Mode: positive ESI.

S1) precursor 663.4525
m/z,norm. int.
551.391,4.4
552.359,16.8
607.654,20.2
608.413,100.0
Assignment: Likely Tris(2,4-di-tert-butylphenyl)phosphate, CC(C)(C)c1ccc(OP(=O)(Oc2ccc(C(C)(C)C)cc2C(C)(C)C)Oc2ccc(C(C)(C)C)cc2C(C)(C)C)c(C(C)(C)C)c1 (C42H63O4P, [M+H]+). Likely class: Organic phosphoric acids and derivatives. A better scan would help confirm this. RT 1264 s.
Ranked candidates for C42H63O4P [M+H]+: Tris(2,4-di-tert-butylphenyl)phosphate, CC(C)(C)c1ccc(OP(=O)(Oc2ccc(C(C)(C)C)cc2C(C)(C)C)Oc2ccc(C(C)(C)C)cc2C(C)(C)C)c(C(C)(C)C)c1: 0.78 | something else: 0.22

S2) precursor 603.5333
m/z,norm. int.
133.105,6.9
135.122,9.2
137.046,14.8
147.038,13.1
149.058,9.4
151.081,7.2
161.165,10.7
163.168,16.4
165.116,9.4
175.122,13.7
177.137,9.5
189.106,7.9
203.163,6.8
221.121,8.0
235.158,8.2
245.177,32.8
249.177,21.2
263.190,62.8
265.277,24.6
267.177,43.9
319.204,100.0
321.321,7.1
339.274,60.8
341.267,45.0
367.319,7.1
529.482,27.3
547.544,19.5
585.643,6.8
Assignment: Ion formula C39H71O4+; adduct and structure open. A better scan would help confirm this. RT 1277 s.

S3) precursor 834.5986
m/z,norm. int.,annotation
184.049,100.0,
649.567,5.0,C41H78O3P+
651.639,6.1,
747.518,14.6,C43H74NO7P+•
774.566,11.1,
775.554,28.9,C45H78NO7P+•
Assignment: C48H85NO8P+; most likely C48H84NO8P as [M+H]+. No structure assigned. Likely class: Glycerophospholipids. A better scan would help confirm this. RT 1182 s.

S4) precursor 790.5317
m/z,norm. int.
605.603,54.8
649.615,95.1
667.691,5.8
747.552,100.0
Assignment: Ion formula probably C43H78NNaO8P+. A better scan would help confirm this. Much of the strong signal is not assigned to this ion. RT 1268 s.

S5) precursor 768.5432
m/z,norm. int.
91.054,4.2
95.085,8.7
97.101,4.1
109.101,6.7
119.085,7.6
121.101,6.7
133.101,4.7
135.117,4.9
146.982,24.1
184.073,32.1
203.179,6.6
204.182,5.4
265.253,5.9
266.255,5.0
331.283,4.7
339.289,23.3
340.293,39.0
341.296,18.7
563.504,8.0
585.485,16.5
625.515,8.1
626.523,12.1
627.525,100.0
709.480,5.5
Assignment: Ion formula probably C43H77NO8P+. Likely class: Glycerophospholipids. The selected precursor is its M+2 isotope peak. RT 1152 s.

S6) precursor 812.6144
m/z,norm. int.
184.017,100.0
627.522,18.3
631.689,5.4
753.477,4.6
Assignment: Ion formula probably C46H87NO8P+. A better scan would help confirm this. RT 1270 s.

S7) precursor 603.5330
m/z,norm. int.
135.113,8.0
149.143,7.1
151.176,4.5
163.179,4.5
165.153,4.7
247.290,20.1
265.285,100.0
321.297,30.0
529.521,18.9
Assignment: Ion formula probably C39H71O4+. Much of the strong signal is not assigned to this ion. RT 1249 s.

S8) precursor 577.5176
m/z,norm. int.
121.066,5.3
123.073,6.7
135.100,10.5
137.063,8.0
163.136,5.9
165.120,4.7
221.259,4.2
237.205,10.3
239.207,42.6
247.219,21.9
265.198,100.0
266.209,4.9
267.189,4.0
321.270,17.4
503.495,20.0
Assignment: Ion formula C37H69O4+; adduct and structure open. A better scan would help confirm this. RT 1244 s.

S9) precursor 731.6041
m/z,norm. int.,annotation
184.052,100.0,
589.837,5.8,
590.564,44.9,C35H77NO3P+
713.653,12.9,
Assignment: Ion formula probably C41H84N2O6P+. RT 1225 s.

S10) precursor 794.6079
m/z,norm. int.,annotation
184.012,100.0,
264.198,8.5,
526.306,14.1,C28H47O7P+•
614.609,16.7,C38H80NO4+
632.565,5.0,
652.611,12.3,
653.556,73.7,
734.526,10.8,C43H75O7P+•
735.604,6.9,C45H84O5P+ (CHNO2 lost)
750.475,13.9,
751.552,10.6,C43H78NO7P+•
Assignment: Ion formula probably C46H85NO7P+. A better scan would help confirm this. RT 1284 s.

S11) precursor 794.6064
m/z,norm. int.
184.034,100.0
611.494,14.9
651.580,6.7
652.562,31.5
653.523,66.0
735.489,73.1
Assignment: Ion formula probably C46H85NO7P+. A better scan would help confirm this. Much of the strong signal is not assigned to this ion. RT 1196 s.

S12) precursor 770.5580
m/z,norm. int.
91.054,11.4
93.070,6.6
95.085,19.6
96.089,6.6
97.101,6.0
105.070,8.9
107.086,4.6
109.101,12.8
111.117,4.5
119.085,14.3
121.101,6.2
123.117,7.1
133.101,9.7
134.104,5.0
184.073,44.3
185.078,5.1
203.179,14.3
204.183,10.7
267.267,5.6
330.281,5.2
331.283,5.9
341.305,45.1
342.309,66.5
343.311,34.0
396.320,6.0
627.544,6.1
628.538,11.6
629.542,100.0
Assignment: Precursor loses C2H8NO4P to 629.542. Fragments with one fitting formula: 133.101 C10H13+, 123.117 C9H15+, 121.101 C9H13+, 119.085 C9H11+, 109.101 C8H13+, 105.070 C8H9+, 97.101 C7H13+, 95.085 C7H11+, 93.070 C7H9+, 91.054 C7H7+. No formula scored well. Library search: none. RT 1255 s.

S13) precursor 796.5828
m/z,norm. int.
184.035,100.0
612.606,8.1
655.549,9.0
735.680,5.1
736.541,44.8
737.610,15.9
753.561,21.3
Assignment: Ion formula probably C45H83NO8P+. RT 1184 s.

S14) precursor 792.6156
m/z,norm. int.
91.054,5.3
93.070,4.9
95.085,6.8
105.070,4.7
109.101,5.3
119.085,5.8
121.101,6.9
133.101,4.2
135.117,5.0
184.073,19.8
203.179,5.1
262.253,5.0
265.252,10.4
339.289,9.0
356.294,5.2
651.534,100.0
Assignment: Fragments with one fitting formula: 135.117 C10H15+, 121.101 C9H13+, 119.085 C9H11+, 109.101 C8H13+, 95.085 C7H11+, 91.054 C7H7+. No formula scored well. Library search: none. RT 1205 s.

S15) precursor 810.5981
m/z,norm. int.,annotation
184.032,100.0,
626.543,15.5,
627.560,6.6,
749.528,7.2,
750.540,87.1,C43H77NO7P+ (C3H8O lost)
751.551,26.8,C43H78NO7P+•
Assignment: Ion formula probably C46H85NO8P+. RT 1250 s.

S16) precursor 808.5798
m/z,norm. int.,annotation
146.982,64.6,C2H5NaO4P+
184.073,6.7,
603.534,32.7,
625.516,100.0,
749.509,66.7,C41H75NaO8P+ (C3H9N lost)
808.583,44.7,C44H84NNaO8P+ precursor
Assignment: Ion formula probably C44H84NNaO8P+. RT 1237 s.

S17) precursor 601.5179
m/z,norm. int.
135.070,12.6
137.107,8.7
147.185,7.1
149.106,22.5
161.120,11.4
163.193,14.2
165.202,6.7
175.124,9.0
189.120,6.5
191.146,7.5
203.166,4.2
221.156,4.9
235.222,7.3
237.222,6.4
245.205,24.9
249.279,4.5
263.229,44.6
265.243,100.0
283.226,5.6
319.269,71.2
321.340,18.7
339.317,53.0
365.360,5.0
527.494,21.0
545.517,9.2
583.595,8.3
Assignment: Ion formula probably C39H69O4+. A better scan would help confirm this. Much of the strong signal is not assigned to this ion. RT 1178 s.

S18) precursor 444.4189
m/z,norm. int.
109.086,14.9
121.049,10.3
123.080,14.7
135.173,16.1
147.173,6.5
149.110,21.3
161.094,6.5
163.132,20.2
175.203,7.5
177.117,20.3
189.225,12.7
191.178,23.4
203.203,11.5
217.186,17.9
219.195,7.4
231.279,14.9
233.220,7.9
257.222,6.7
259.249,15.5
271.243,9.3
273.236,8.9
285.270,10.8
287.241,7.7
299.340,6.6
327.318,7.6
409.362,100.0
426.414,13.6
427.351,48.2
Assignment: Ion formula probably C30H54NO+. Much of the strong signal is not assigned to this ion. RT 1151 s.

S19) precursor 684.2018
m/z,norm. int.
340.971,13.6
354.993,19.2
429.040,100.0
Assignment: Likely siloxane background ion. A better scan would help confirm this. RT 1298 s.

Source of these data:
Organism: Homo sapiens
MS platform: LTQ Orbitrap Velos
This injection: material: cultured cells (lipid extract); method: positive ion mode lipidomics, LC-MS/MS; treatment: mock infection; strain: Huh7 cell line; time: 24 h post infection
Study: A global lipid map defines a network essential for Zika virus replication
